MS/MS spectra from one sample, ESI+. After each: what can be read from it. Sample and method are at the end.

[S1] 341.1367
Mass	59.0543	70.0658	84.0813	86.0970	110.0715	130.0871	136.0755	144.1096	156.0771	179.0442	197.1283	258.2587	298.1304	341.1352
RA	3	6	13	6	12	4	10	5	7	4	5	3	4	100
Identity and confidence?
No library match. No confident formula. Low-mass fragments fit 156.0771 C6H10N3O2+, 136.0755 C8H10NO+, 110.0715 C5H8N3+, 86.0970 C5H12N+, 84.0813 C5H10N+, 70.0658 C4H8N+. Commonly read as 136.0755 (tyrosine immonium), 110.0715 (histidine immonium), 86.0970 (leucine or isoleucine immonium), though other structures fit. Retention 45 s.

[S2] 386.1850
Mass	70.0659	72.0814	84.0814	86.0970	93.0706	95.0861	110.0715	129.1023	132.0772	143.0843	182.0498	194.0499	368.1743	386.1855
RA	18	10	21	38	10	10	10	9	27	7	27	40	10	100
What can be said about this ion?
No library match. Ranked ion formulas (unconfirmed): C16H28N5O4S+ (64% of fragment height). Losses from the precursor: H2O to 368.1743. Low-mass fragments fit 129.1023 C6H13N2O+, 110.0715 C5H8N3+, 95.0861 C7H11+, 86.0970 C5H12N+, 84.0814 C5H10N+, 72.0814 C4H10N+. Commonly read as 110.0715 (histidine immonium), 86.0970 (leucine or isoleucine immonium), 84.0814 (lysine or pipecolate immonium), though other structures fit. Retention 184 s.

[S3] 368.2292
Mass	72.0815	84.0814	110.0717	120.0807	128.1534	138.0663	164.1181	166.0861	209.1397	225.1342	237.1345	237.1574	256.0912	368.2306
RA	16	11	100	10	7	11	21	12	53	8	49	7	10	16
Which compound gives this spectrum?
Likely formula C17H29N5O4 ([M+H]+, ion C17H30N5O4+). Confidence 0.95. Retention 47 s.
Annotated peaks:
72.0815: C4H10N+
84.0814: C5H10N+
110.0717: C5H8N3+
120.0807: C8H10N+
138.0663: C6H8N3O+
164.1181: C9H14N3+
166.0861: C9H12NO2+
209.1397: C10H17N4O+ loss of C7H13NO3
225.1342: C10H17N4O2+ loss of C7H13NO2
237.1345: C11H17N4O2+ loss of C6H13NO2
368.2306: precursor
Chance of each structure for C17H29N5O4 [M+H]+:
17% CCC(C)C(NC(=O)C(NC(=O)C(N)Cc1cnc[nH]1)C(C)C)C(=O)O
6% CC(C)CC(NC(=O)C(NC(=O)C(N)Cc1cnc[nH]1)C(C)C)C(=O)O
77% not listed

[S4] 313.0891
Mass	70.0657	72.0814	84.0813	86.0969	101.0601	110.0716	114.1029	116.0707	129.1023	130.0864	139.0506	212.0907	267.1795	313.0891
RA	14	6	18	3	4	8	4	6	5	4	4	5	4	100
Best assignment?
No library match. Ranked ion formulas (unconfirmed): C10H13N6O6+ (80% of fragment height). Low-mass fragments fit 130.0864 C6H12NO2+, 129.1023 C6H13N2O+, 116.0707 C5H10NO2+, 110.0716 C5H8N3+, 101.0601 C5H9O2+, 86.0969 C5H12N+, 84.0813 C5H10N+, 72.0814 C4H10N+, 70.0657 C4H8N+. Commonly read as 110.0716 (histidine immonium), 86.0969 (leucine or isoleucine immonium), 84.0813 (lysine or pipecolate immonium), though other structures fit. Retention 26 s.

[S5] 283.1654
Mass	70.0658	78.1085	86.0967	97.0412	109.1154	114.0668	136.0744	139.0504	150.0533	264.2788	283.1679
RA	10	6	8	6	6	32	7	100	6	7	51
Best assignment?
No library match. No confident formula. Low-mass fragments fit 139.0504 C6H7N2O2+, 86.0967 C5H12N+. Retention 117 s.

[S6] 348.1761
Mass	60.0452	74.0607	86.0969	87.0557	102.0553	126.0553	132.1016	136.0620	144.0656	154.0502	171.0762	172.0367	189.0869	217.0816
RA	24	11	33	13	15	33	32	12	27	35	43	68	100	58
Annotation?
[M+H]+ of C14H25N3O7; a weak lead is Ser-Glu-Ile, CCC(C)C(NC(=O)C(CCC(=O)O)NC(=O)C(N)CO)C(=O)O or something close to it. Confidence 0.51. Retention 48 s.
Annotated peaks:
60.0452: C2H6NO+
74.0607: C3H8NO+
86.0969: C5H12N+
87.0557: C3H7N2O+
102.0553: C4H8NO2+
126.0553: C6H8NO2+
132.1016: C6H14NO2+
144.0656: C6H10NO3+
154.0502: C7H8NO3+ loss of C7H18N2O4
171.0762: C7H11N2O3+ loss of C7H15NO4
172.0367: C7H8O5+•
189.0869: C7H13N2O4+ loss of C7H13NO3
217.0816: C8H13N2O5+ loss of C6H13NO2
Chance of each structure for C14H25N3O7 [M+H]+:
24% Ser-Glu-Leu, CC(C)CC(NC(=O)C(CCC(=O)O)NC(=O)C(N)CO)C(=O)O
7% Ser-Glu-Ile, CCC(C)C(NC(=O)C(CCC(=O)O)NC(=O)C(N)CO)C(=O)O
69% not listed

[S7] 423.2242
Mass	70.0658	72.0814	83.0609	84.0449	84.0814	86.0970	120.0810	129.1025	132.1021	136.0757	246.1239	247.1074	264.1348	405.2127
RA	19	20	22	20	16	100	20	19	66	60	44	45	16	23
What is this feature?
[M+H]+ of C20H30N4O6; a weak lead is Gln-Tyr-Ile, CCC(C)C(NC(=O)C(Cc1ccc(O)cc1)NC(=O)C(N)CCC(N)=O)C(=O)O or something close to it. Class: Polypeptides. Confidence 0.52. Retention 142 s.
Annotated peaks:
70.0658: C4H8N+
72.0814: C4H10N+
83.0609: C4H7N2+
84.0449: C4H6NO+
84.0814: C5H10N+
86.0970: C5H12N+
120.0810: C8H10N+
129.1025: C6H13N2O+
132.1021: C6H14NO2+
136.0757: C8H10NO+
246.1239: C13H16N3O2+ loss of C7H15NO4
247.1074: C13H15N2O3+ loss of C7H16N2O3
264.1348: C13H18N3O3+ loss of C7H13NO3
405.2127: C20H29N4O5+ loss of H2O
Chance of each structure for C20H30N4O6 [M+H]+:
17% Gln-Tyr-Leu, CC(C)CC(NC(=O)C(Cc1ccc(O)cc1)NC(=O)C(N)CCC(N)=O)C(=O)O
14% Gln-Tyr-Ile, CCC(C)C(NC(=O)C(Cc1ccc(O)cc1)NC(=O)C(N)CCC(N)=O)C(=O)O
69% not listed

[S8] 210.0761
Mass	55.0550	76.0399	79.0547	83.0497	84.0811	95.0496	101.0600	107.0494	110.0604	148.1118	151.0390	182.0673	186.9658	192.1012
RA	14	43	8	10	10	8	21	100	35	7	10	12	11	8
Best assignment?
[M+H]+ of C10H11NO4; best candidate, uncertain: 4-Hydroxyphenylacetylglycine, O=C(O)CNC(=O)Cc1ccc(O)cc1. Class: Carboxylic acids and derivatives. Confidence 0.56. Retention 40 s.
Annotated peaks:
55.0550: C4H7+ loss of C6H5NO4
76.0399: C2H6NO2+ loss of C8H6O2
79.0547: C6H7+ loss of C4H5NO4
83.0497: C5H7O+ loss of C5H5NO3
95.0496: C6H7O+ loss of C4H5NO3
101.0600: C5H9O2+ loss of C5H3NO2
107.0494: C7H7O+ loss of C3H5NO3
110.0604: C6H8NO+ loss of C4H4O3
151.0390: C8H7O3+ loss of C2H5NO
Chance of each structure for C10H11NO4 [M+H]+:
56% 4-Hydroxyphenylacetylglycine, O=C(O)CNC(=O)Cc1ccc(O)cc1
44% not listed

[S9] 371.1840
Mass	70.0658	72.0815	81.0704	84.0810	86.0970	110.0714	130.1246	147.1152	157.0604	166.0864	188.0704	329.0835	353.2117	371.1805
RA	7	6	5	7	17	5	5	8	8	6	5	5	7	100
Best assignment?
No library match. No confident formula. Low-mass fragments fit 110.0714 C5H8N3+, 86.0970 C5H12N+, 84.0810 C5H10N+, 81.0704 C6H9+, 70.0658 C4H8N+. Commonly read as 110.0714 (histidine immonium), 86.0970 (leucine or isoleucine immonium), 84.0810 (lysine or pipecolate immonium), though other structures fit. Retention 177 s.

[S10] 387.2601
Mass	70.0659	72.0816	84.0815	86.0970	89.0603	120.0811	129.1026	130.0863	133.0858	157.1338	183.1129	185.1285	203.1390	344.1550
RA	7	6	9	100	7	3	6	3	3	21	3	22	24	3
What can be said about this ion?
Likely formula C18H34N4O5 ([M+H]+, ion C18H35N4O5+). Confidence 0.87. Retention 148 s.
Annotated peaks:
70.0659: C4H8N+
72.0816: C4H10N+
84.0815: C5H10N+
86.0970: C5H12N+
129.1026: C6H13N2O+
157.1338: C8H17N2O+
185.1285: C9H17N2O2+
203.1390: C9H19N2O3+ loss of C9H16N2O2
Chance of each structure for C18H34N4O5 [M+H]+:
9% CCC(C)C(N)C(=O)NC(C)C(=O)NC(C)C(=O)NC(C(=O)O)C(C)CC
6% CCC(C)C(NC(=O)C(NC(=O)C(C)NC(=O)C(C)N)C(C)CC)C(=O)O
3% CCC(C)C(NC(=O)C(C)NC(=O)C(C)NC(=O)C(N)CC(C)C)C(=O)O (in silico)
82% not listed

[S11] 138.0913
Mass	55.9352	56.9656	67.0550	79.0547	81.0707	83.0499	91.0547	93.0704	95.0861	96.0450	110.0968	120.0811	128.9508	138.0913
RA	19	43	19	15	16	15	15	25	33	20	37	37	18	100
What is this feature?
Ion formula C8H12NO+; adduct and structure open. Confidence 1.00. Retention 196 s.
Annotated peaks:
67.0550: C5H7+ loss of C3H5NO
79.0547: C6H7+ loss of C2H5NO
81.0707: C6H9+ loss of C2H3NO
83.0499: C5H7O+ loss of C3H5N
91.0547: C7H7+ loss of CH5NO
93.0704: C7H9+ loss of CH3NO
95.0861: C7H11+ loss of HNCO
96.0450: C5H6NO+ loss of C3H6
110.0968: C7H12N+ loss of CO
120.0811: C8H10N+ loss of H2O
138.0913: precursor

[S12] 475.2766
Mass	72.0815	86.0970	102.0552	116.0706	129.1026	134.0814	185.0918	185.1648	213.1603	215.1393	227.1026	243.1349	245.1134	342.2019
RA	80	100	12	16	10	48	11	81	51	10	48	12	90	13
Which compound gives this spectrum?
Tentative composition C21H39N4O8+. Confidence 0.74. Retention 136 s.
Annotated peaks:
72.0815: C4H10N+
86.0970: C5H12N+
102.0552: C4H8NO2+
116.0706: C5H10NO2+
129.1026: C6H13N2O+
134.0814: C5H12NO3+
185.0918: C8H13N2O3+
185.1648: C10H21N2O+
213.1603: C11H21N2O2+
215.1393: C10H19N2O3+
227.1026: C10H15N2O4+
243.1349: C11H19N2O4+
245.1134: C10H17N2O5+
342.2019: C16H28N3O5+ loss of C5H11NO3

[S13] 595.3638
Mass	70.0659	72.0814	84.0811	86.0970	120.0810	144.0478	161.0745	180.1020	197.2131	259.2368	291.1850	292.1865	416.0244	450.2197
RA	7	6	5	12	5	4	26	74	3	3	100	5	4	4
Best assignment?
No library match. No confident formula. Low-mass fragments fit 86.0970 C5H12N+, 84.0811 C5H10N+, 72.0814 C4H10N+. Retention 182 s.

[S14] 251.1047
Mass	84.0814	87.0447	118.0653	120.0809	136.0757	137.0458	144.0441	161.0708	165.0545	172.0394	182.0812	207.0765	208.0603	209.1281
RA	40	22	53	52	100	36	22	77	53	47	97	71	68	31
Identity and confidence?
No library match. No confident formula. Low-mass fragments fit 120.0809 C8H10N+, 118.0653 C8H8N+, 87.0447 C4H7O2+, 84.0814 C5H10N+. Commonly read as 120.0809 (phenylalanine immonium), 84.0814 (lysine or pipecolate immonium), though other structures fit. Retention 25 s.

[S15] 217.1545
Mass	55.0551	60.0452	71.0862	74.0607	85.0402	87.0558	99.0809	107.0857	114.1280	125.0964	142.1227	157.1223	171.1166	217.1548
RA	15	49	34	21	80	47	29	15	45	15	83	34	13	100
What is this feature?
Likely formula C10H20N2O3 ([M+H]+, ion C10H21N2O3+). Confidence 0.89. Retention 178 s.
Annotated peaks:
55.0551: C4H7+ loss of C6H14N2O3
60.0452: C2H6NO+ loss of C8H15NO2
71.0862: C5H11+ loss of C5H10N2O3
74.0607: C3H8NO+ loss of C7H13NO2
85.0402: C3H5N2O+ loss of C7H16O2
87.0558: C3H7N2O+ loss of C7H14O2
99.0809: C6H11O+ loss of C4H10N2O2
107.0857: C8H11+ loss of C2H10N2O3
114.1280: C7H16N+ loss of C3H5NO3
125.0964: C8H13O+ loss of C2H8N2O2
142.1227: C8H16NO+ loss of C2H5NO2
157.1223: C9H17O2+ loss of CH4N2O
217.1548: precursor

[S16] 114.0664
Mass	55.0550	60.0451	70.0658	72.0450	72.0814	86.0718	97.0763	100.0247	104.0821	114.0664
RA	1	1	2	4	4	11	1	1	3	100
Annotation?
Ion formula C4H8N3O+; adduct and structure open. Confidence 0.96. Retention 17 s.
Annotated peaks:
60.0451: C2H6NO+ loss of C2H2N2
72.0450: C3H6NO+ loss of CH2N2
86.0718: C3H8N3+ loss of CO
114.0664: precursor
Chance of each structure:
30% Creatine, CN(CC(=O)O)C(=N)N as [M+H-H2O]+
5% Creatinine, CN1CC(=O)NC1=N as [M+H]+
65% not listed

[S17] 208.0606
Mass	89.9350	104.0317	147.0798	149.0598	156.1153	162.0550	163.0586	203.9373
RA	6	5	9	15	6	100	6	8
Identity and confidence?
Likely formula C10H9NO4 ([M+H]+, ion C10H10NO4+). Confidence 0.88. Retention 114 s.
Annotated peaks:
149.0598: C9H9O2+ loss of CHNO2
162.0550: C9H8NO2+ loss of CH2O2

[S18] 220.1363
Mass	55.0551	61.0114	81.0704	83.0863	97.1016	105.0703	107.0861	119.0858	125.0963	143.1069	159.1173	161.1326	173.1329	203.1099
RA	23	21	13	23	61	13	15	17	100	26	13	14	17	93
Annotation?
Tentative composition C10H22NO2S+. Confidence 0.70. Retention 196 s.
Annotated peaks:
55.0551: C4H7+ loss of C6H15NO2S
61.0114: C2H5S+ loss of C8H17NO2
81.0704: C6H9+ loss of C4H13NO2S
83.0863: C6H11+ loss of C4H11NO2S
97.1016: C7H13+ loss of C3H9NO2S
105.0703: C8H9+ loss of C2H13NO2S
107.0861: C8H11+ loss of C2H11NO2S
119.0858: C9H11+ loss of CH11NO2S
125.0963: C8H13O+ loss of C2H9NOS
143.1069: C8H15O2+ loss of C2H7NS
203.1099: C10H19O2S+ loss of NH3

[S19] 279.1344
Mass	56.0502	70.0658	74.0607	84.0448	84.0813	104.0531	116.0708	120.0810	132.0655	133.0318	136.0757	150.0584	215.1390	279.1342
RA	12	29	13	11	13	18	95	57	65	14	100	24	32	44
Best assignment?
[M+H]+ of C14H18N2O4; a weak lead is NC(Cc1ccccc1)C(=O)N1CC(O)CC1C(=O)O or something close to it. Class: Carboxylic acids and derivatives. Confidence 0.57. Retention 37 s.
Annotated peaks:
56.0502: C3H6N+
70.0658: C4H8N+
74.0607: C3H8NO+
84.0448: C4H6NO+ loss of C10H13NO3
84.0813: C5H10N+ loss of C9H9NO4
116.0708: C5H10NO2+ loss of C9H9NO2
120.0810: C8H10N+ loss of C6H9NO4
132.0655: C5H10NO3+ loss of C9H9NO
136.0757: C8H10NO+ loss of C6H9NO3
279.1342: precursor
Chance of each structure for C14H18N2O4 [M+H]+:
57% NC(Cc1ccccc1)C(=O)N1CC(O)CC1C(=O)O
43% not listed

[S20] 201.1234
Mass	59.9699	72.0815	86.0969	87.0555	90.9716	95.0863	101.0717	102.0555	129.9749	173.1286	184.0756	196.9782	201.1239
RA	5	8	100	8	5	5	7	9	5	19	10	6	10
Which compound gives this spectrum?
Likely formula C9H16N2O3 ([M+H]+, ion C9H17N2O3+). Confidence 0.73. Retention 53 s.
Annotated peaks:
72.0815: C4H10N+ loss of C5H7NO3
86.0969: C5H12N+ loss of C4H5NO3
87.0555: C3H7N2O+ loss of C6H10O2
95.0863: C7H11+ loss of C2H6N2O3
101.0717: C4H9N2O+ loss of C5H8O2
102.0555: C4H8NO2+ loss of C5H9NO
173.1286: C8H17N2O2+ loss of CO
201.1239: precursor
Chance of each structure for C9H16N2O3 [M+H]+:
13% CC(C)CC1N=C(O)C(CO)N=C1O
4% Cyclo-(Ile-Ser), CCC(C)C1NC(=O)C(CO)NC1=O
83% not listed

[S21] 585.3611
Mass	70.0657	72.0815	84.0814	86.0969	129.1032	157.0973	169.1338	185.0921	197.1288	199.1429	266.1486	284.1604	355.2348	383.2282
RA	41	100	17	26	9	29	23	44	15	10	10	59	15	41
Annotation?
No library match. No confident formula. Low-mass fragments fit 169.1338 C9H17N2O+, 157.0973 C7H13N2O2+, 86.0969 C5H12N+, 84.0814 C5H10N+, 70.0657 C4H8N+. Commonly read as 86.0969 (leucine or isoleucine immonium), 84.0814 (lysine or pipecolate immonium), 70.0657 (proline immonium), though other structures fit. Retention 164 s.

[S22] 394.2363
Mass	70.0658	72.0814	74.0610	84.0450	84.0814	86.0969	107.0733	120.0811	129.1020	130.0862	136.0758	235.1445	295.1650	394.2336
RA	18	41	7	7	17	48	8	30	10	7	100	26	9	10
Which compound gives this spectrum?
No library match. No confident formula. Low-mass fragments fit 136.0758 C8H10NO+, 130.0862 C6H12NO2+, 129.1020 C6H13N2O+, 120.0811 C8H10N+, 86.0969 C5H12N+, 84.0814 C5H10N+, 84.0450 C4H6NO+, 72.0814 C4H10N+, 70.0658 C4H8N+. Commonly read as 136.0758 (tyrosine immonium), 120.0811 (phenylalanine immonium), 86.0969 (leucine or isoleucine immonium), though other structures fit. Retention 165 s.

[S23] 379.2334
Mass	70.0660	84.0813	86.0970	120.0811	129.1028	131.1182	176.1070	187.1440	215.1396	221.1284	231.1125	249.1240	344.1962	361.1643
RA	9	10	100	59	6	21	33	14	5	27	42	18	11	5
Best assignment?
Likely formula C19H30N4O4 ([M+H]+, ion C19H31N4O4+). Confidence 0.84. Retention 166 s.
Annotated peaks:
70.0660: C4H8N+
84.0813: C5H10N+
86.0970: C5H12N+
120.0811: C8H10N+
129.1028: C6H13N2O+
131.1182: C6H15N2O+
176.1070: C11H14NO+
187.1440: C9H19N2O2+ loss of C10H12N2O2
215.1396: C10H19N2O3+ loss of C9H12N2O
221.1284: C12H17N2O2+ loss of C7H14N2O2
231.1125: C13H15N2O2+ loss of C6H16N2O2
249.1240: C13H17N2O3+ loss of C6H14N2O
344.1962: C19H26N3O3+ loss of H2O + NH3
Chance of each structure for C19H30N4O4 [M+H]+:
9% CCC(C)C(NC(=O)C(NC(=O)C(N)Cc1ccccc1)C(C)O)C(N)=O (in silico)
3% CC(C)CC(N)C(=O)NC(C(=O)NC(Cc1ccccc1)C(N)=O)C(C)O (in silico)
88% not listed

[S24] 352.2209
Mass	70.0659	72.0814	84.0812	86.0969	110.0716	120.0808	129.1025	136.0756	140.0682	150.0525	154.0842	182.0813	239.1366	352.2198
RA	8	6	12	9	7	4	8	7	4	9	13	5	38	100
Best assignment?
Tentative composition C16H31N3NaO4+. Confidence 0.69. Retention 153 s.
Annotated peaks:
70.0659: C4H8N+
72.0814: C4H10N+
84.0812: C5H10N+
86.0969: C5H12N+
110.0716: C5H8N3+
120.0808: C8H10N+
129.1025: C6H13N2O+
136.0756: C8H10NO+
140.0682: C5H11NNaO2+
150.0525: C6H9NNaO2+
154.0842: C6H13NNaO2+ loss of C10H18N2O2
182.0813: C9H12NO3+ loss of C7H19N2NaO
239.1366: C10H20N2NaO3+ loss of C6H11NO
352.2198: precursor

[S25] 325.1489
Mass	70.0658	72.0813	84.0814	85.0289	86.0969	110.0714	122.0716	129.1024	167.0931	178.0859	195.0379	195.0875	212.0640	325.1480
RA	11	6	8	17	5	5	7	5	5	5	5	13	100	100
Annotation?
Likely formula C12H22N4O5 ([M+Na]+, ion C12H22N4NaO5+). Another ion of the same compound would help confirm this. Confidence 0.87. Retention 41 s.
Annotated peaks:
70.0658: C4H8N+
72.0813: C4H10N+
84.0814: C5H10N+
85.0289: C4H5O2+
86.0969: C5H12N+
110.0714: C5H8N3+
122.0716: C6H8N3+
129.1024: C6H13N2O+ loss of C6H9N2NaO4
167.0931: C7H11N4O+ loss of C5H11NaO4
178.0859: C10H12NO2+ loss of C2H10N3NaO3
195.0379: C6H8N2NaO4+ loss of C6H14N2O
195.0875: C8H11N4O2+ loss of C4H11NaO3
212.0640: C6H11N3NaO4+ loss of C6H11NO
325.1480: precursor

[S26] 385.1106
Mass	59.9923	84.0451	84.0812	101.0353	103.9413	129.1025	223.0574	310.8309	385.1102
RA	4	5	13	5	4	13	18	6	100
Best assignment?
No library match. No confident formula. Losses from the precursor: C6H10O5 to 223.0574. Low-mass fragments fit 129.1025 C6H13N2O+, 101.0353 C3H5N2O2+, 84.0812 C5H10N+, 84.0451 C4H6NO+. Commonly read as 84.0812 (lysine or pipecolate immonium), 84.0451 (glutamate or glutamine fragment), though other structures fit. Retention 63 s.

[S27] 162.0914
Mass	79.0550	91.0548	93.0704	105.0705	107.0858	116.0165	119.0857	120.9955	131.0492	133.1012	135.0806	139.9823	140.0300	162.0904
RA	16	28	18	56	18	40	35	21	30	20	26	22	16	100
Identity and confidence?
Likely formula C10H11NO ([M+H]+, ion C10H12NO+). Confidence 0.90. Retention 197 s.
Annotated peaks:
79.0550: C6H7+ loss of C4H5NO
91.0548: C7H7+ loss of C3H5NO
93.0704: C7H9+ loss of C3H3NO
105.0705: C8H9+ loss of C2H3NO
107.0858: C8H11+ loss of C2HNO
119.0857: C9H11+ loss of HNCO
131.0492: C9H7O+ loss of CH5N
135.0806: C9H11O+ loss of HCN
162.0904: precursor
Chance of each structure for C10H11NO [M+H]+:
34% 5-methyl-3,4-dihydroisoquinolin-1(2H)-one, Cc1cccc2c1CCNC2=O
3% 3,6,7,8-tetrahydro-2H-furo[2,3-e]isoindole, c1cc2c(c3c1CNC3)OCC2
63% not listed

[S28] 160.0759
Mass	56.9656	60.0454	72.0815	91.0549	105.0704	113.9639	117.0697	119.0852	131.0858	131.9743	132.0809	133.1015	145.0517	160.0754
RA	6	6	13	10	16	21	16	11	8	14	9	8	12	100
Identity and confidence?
Tentative composition C10H10NO+. This scan alone may not settle the call. Retention 147 s.

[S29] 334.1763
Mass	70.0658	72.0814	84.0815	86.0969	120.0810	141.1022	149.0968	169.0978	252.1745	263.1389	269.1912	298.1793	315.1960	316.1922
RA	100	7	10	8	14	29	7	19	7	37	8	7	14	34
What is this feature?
[M+H]+ of C17H23N3O4; probably Ala-Pro-Phe, CC(N)C(=O)N1CCCC1C(=O)NC(Cc1ccccc1)C(=O)O or a near isomer. Class: Polypeptides. Confidence 0.72. Retention 136 s.
Annotated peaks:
70.0658: C4H8N+
72.0814: C4H10N+
84.0815: C5H10N+
86.0969: C5H12N+
120.0810: C8H10N+
141.1022: C7H13N2O+ loss of C10H11NO3
149.0968: C10H13O+ loss of C7H11N3O3
169.0978: C8H13N2O2+ loss of C9H11NO2
263.1389: C14H19N2O3+ loss of C3H5NO
Chance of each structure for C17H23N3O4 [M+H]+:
72% Ala-Pro-Phe, CC(N)C(=O)N1CCCC1C(=O)NC(Cc1ccccc1)C(=O)O
28% not listed

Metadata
Sample origin: Rattus norvegicus
Acquired on: Q Exactive
Latitude and longitude as deposited: 42.06 N, 87.67 W
Treatment: prebiotic diet (GOS and polydextrose)
Strain: Sprague Dawley
Method: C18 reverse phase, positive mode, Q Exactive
Extract: methanol-water methanol-water (1:1)
Material: feces
Time: time point 2
Study: ONR Primary - Stool and Plasma
Keywords: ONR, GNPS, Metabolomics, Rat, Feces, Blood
